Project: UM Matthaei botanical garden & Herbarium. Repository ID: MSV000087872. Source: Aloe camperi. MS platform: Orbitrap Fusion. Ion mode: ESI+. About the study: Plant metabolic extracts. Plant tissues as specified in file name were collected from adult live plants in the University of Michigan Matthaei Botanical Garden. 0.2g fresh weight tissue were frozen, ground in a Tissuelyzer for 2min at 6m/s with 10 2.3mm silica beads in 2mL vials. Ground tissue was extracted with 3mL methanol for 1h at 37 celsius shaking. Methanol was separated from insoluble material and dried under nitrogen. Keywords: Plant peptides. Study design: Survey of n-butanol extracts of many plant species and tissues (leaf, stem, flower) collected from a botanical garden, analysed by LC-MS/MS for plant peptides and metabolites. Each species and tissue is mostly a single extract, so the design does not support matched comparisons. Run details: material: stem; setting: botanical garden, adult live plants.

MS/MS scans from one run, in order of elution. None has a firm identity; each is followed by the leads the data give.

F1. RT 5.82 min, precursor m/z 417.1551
strong (>30%): 167.070 [C9H11O3+] 181.049 [C9H9O4+] 417.153 [precursor]
medium (5-30%): 173.059 [C11H9O2+] 191.069 205.086 [C12H13O3+] 233.079 235.097 [C13H15O4+] 285.075 [C16H13O5+] 387.143 [C21H23O7+]
Interpretation: [M+H-H2O]+ of C22H26O9; best candidate, uncertain: Ciwujiatone, COc1cc(C(=O)C2COC(c3cc(OC)c(O)c(OC)c3)C2CO)cc(OC)c1O. Class: Furanoid lignans.
Ranked candidates for C22H26O9 [M+H-H2O]+: Ciwujiatone, COc1cc(C(=O)C2COC(c3cc(OC)c(O)c(OC)c3)C2CO)cc(OC)c1O, p=59% | COc1cc(C2OCC3C2COC3(O)c2cc(OC)c(O)c(OC)c2)cc(OC)c1O (in silico), p=3% | other, p=38%

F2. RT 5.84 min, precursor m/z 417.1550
strong (>30%): 167.070 [C9H11O3+] 181.049 [C9H9O4+] 417.153 [precursor]
medium (5-30%): 173.059 [C11H9O2+] 191.070 [C11H11O3+] 205.085 [C12H13O3+] 233.081 [C13H13O4+] 285.076 [C16H13O5+] 337.071 [C19H13O6+] 387.143 [C21H23O7+]
Interpretation: [M+H-H2O]+ of C22H26O9; best candidate, uncertain: Ciwujiatone, COc1cc(C(=O)C2COC(c3cc(OC)c(O)c(OC)c3)C2CO)cc(OC)c1O. Class: Furanoid lignans.
Ranked candidates for C22H26O9 [M+H-H2O]+: Ciwujiatone, COc1cc(C(=O)C2COC(c3cc(OC)c(O)c(OC)c3)C2CO)cc(OC)c1O, p=59% | COc1cc(C2OCC3C2COC3(O)c2cc(OC)c(O)c(OC)c2)cc(OC)c1O (in silico), p=3% | other, p=38%

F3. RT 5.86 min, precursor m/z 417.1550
strong (>30%): 167.070 [C9H11O3+] 181.050 [C9H9O4+] 417.153 [precursor]
medium (5-30%): 173.060 [C11H9O2+] 191.070 [C11H11O3+] 233.080 [C13H13O4+] 235.096 [C13H15O4+] 337.044 337.080 387.142
Interpretation: [M+H-H2O]+ of C22H26O9; best candidate, uncertain: Ciwujiatone, COc1cc(C(=O)C2COC(c3cc(OC)c(O)c(OC)c3)C2CO)cc(OC)c1O.
Ranked candidates for C22H26O9 [M+H-H2O]+: Ciwujiatone, COc1cc(C(=O)C2COC(c3cc(OC)c(O)c(OC)c3)C2CO)cc(OC)c1O, p=59% | COc1cc(C2OCC3C2COC3(O)c2cc(OC)c(O)c(OC)c2)cc(OC)c1O (in silico), p=3% | other, p=38%

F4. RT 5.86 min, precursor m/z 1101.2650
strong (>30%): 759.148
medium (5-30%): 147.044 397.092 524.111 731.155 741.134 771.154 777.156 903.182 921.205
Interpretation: Losses from the precursor: C6H12O6 to 921.205.

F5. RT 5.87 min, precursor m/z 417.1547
strong (>30%): 167.070 [C9H11O3+] 181.049 [C9H9O4+] 417.154 [precursor]
medium (5-30%): 173.059 [C11H9O2+] 191.069 233.080 [C13H13O4+] 235.096 [C13H15O4+] 267.064 [C16H11O4+] 285.075 [C16H13O5+] 387.142 [C21H23O7+]
Interpretation: [M+H-H2O]+ of C22H26O9; best candidate, uncertain: Ciwujiatone, COc1cc(C(=O)C2COC(c3cc(OC)c(O)c(OC)c3)C2CO)cc(OC)c1O.
Ranked candidates for C22H26O9 [M+H-H2O]+: Ciwujiatone, COc1cc(C(=O)C2COC(c3cc(OC)c(O)c(OC)c3)C2CO)cc(OC)c1O, p=59% | COc1cc(C2OCC3C2COC3(O)c2cc(OC)c(O)c(OC)c2)cc(OC)c1O (in silico), p=3% | other, p=38%

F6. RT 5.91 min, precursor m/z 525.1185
strong (>30%): 489.096 [C30H17O7+] 507.106 [C30H19O8+]
medium (5-30%): 239.223 337.032 337.068 337.108 479.113 [C29H19O7+] 495.108 [C29H19O8+] 525.114 [precursor]
weak (<5%): 119.889
Interpretation: C30H21O9+; most likely C30H20O9 as [M+H]+. No structure assigned. Class: Anthracenes.

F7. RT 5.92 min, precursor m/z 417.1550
strong (>30%): 167.070 [C9H11O3+] 181.049 [C9H9O4+] 417.151 [precursor]
medium (5-30%): 173.059 [C11H9O2+] 191.070 [C11H11O3+] 205.086 [C12H13O3+] 233.080 [C13H13O4+] 235.096 [C13H15O4+] 285.076 [C16H13O5+] 387.142
Interpretation: [M+H-H2O]+ of C22H26O9; best candidate, uncertain: Ciwujiatone, COc1cc(C(=O)C2COC(c3cc(OC)c(O)c(OC)c3)C2CO)cc(OC)c1O. Class: Furanoid lignans.
Ranked candidates for C22H26O9 [M+H-H2O]+: Ciwujiatone, COc1cc(C(=O)C2COC(c3cc(OC)c(O)c(OC)c3)C2CO)cc(OC)c1O, p=59% | COc1cc(C2OCC3C2COC3(O)c2cc(OC)c(O)c(OC)c2)cc(OC)c1O (in silico), p=3% | other, p=38%

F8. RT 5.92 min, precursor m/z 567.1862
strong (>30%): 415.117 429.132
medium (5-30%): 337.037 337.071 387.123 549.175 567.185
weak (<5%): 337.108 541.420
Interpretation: Losses from the precursor: H2O to 549.175, C6H12O6 to 387.123.

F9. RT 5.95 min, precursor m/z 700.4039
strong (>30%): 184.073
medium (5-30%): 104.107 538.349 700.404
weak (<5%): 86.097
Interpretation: By mass alone: 104.107 C5H14NO+. Candidate ion formulas, none certain: C32H63NO13P+ (score 0.29, explains 83%).

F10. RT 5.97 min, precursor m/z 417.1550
strong (>30%): 167.070 [C9H11O3+] 181.049 [C9H9O4+] 417.154 [precursor]
medium (5-30%): 173.060 [C11H9O2+] 191.069 [C11H11O3+] 205.085 [C12H13O3+] 233.080 [C13H13O4+] 235.096 [C13H15O4+] 337.112 387.142
Interpretation: [M+H-H2O]+ of C22H26O9; best candidate, uncertain: Ciwujiatone, COc1cc(C(=O)C2COC(c3cc(OC)c(O)c(OC)c3)C2CO)cc(OC)c1O. Class: Furanoid lignans.
Ranked candidates for C22H26O9 [M+H-H2O]+: Ciwujiatone, COc1cc(C(=O)C2COC(c3cc(OC)c(O)c(OC)c3)C2CO)cc(OC)c1O, p=59% | COc1cc(C2OCC3C2COC3(O)c2cc(OC)c(O)c(OC)c2)cc(OC)c1O (in silico), p=3% | other, p=38%

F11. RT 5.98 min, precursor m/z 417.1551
strong (>30%): 167.070 [C9H11O3+] 181.049 [C9H9O4+] 417.153 [precursor]
medium (5-30%): 173.059 [C11H9O2+] 191.070 [C11H11O3+] 233.080 [C13H13O4+] 235.096 [C13H15O4+] 337.059 337.101 387.144 [C21H23O7+]
Interpretation: [M+H-H2O]+ of C22H26O9; best candidate, uncertain: Ciwujiatone, COc1cc(C(=O)C2COC(c3cc(OC)c(O)c(OC)c3)C2CO)cc(OC)c1O.
Ranked candidates for C22H26O9 [M+H-H2O]+: Ciwujiatone, COc1cc(C(=O)C2COC(c3cc(OC)c(O)c(OC)c3)C2CO)cc(OC)c1O, p=59% | COc1cc(C2OCC3C2COC3(O)c2cc(OC)c(O)c(OC)c2)cc(OC)c1O (in silico), p=3% | other, p=38%

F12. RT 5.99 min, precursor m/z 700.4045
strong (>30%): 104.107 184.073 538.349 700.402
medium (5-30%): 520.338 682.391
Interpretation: Candidate ion formulas, none certain: C32H63NO13P+ (score 0.65, explains 100%); C37H59NNaO10+ (score 0.33, explains 100%). Top candidate: [M+H]+ of C32H62NO13P. Assuming C32H63NO13P+: fragments: 682.391 C32H61NO12P+, 538.349 C26H53NO8P+, 520.338 C26H51NO7P+, 184.073 C5H15NO4P+, 104.107 C5H14NO+.

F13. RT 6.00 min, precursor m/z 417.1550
strong (>30%): 167.070 [C9H11O3+] 181.049 [C9H9O4+] 417.155 [precursor]
medium (5-30%): 173.060 [C11H9O2+] 191.071 [C11H11O3+] 233.079 235.097 [C13H15O4+] 337.066 337.102 387.142
Interpretation: [M+H-H2O]+ of C22H26O9; best candidate, uncertain: Ciwujiatone, COc1cc(C(=O)C2COC(c3cc(OC)c(O)c(OC)c3)C2CO)cc(OC)c1O. Class: Furanoid lignans.
Ranked candidates for C22H26O9 [M+H-H2O]+: Ciwujiatone, COc1cc(C(=O)C2COC(c3cc(OC)c(O)c(OC)c3)C2CO)cc(OC)c1O, p=59% | COc1cc(C2OCC3C2COC3(O)c2cc(OC)c(O)c(OC)c2)cc(OC)c1O (in silico), p=3% | other, p=38%

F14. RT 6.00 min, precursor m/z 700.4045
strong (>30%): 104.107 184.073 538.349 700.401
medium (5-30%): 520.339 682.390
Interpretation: Candidate ion formulas, none certain: C32H63NO13P+ (score 0.63, explains 97%); C37H59NNaO10+ (score 0.35, explains 100%). Top candidate: [M+H]+ of C32H62NO13P. Assuming C32H63NO13P+: fragments: 682.390 C32H61NO12P+, 538.349 C26H53NO8P+, 520.339 C26H51NO7P+, 184.073 C5H15NO4P+, 104.107 C5H14NO+.

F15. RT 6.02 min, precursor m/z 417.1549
strong (>30%): 167.070 [C9H11O3+] 181.049 [C9H9O4+] 417.156 [precursor]
medium (5-30%): 173.060 [C11H9O2+] 191.070 [C11H11O3+] 233.081 [C13H13O4+] 235.096 [C13H15O4+] 337.075 337.109 [C20H17O5+] 387.144 [C21H23O7+]
Interpretation: [M+H-H2O]+ of C22H26O9; best candidate, uncertain: Ciwujiatone, COc1cc(C(=O)C2COC(c3cc(OC)c(O)c(OC)c3)C2CO)cc(OC)c1O. Class: Furanoid lignans.
Ranked candidates for C22H26O9 [M+H-H2O]+: Ciwujiatone, COc1cc(C(=O)C2COC(c3cc(OC)c(O)c(OC)c3)C2CO)cc(OC)c1O, p=59% | COc1cc(C2OCC3C2COC3(O)c2cc(OC)c(O)c(OC)c2)cc(OC)c1O (in silico), p=3% | other, p=38%
